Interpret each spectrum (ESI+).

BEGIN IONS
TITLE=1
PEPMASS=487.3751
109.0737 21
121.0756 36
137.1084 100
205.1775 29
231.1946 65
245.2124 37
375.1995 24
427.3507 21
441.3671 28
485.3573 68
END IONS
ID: By mass alone: 121.0756 C7H9N2+. Retention 415 s.

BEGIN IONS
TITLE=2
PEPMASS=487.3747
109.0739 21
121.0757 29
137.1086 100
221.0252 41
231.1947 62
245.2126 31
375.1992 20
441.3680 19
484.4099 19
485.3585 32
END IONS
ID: Losses from the precursor: CH2O2 to 441.3680. By mass alone: 121.0757 C7H9N2+. Retention 416 s.

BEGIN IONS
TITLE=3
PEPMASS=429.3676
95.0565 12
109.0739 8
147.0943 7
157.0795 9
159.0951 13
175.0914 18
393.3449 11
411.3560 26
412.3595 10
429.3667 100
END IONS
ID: Losses from the precursor: H2O to 411.3560, 2 H2O to 393.3449. Retention 418 s.

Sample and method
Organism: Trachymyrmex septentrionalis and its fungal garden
Instrument: impact HD
Material: fungus garden
Extract: dichloromethane:methanol 2:1
Latitude and longitude as deposited: 39.87 N, 74.53 W
Study: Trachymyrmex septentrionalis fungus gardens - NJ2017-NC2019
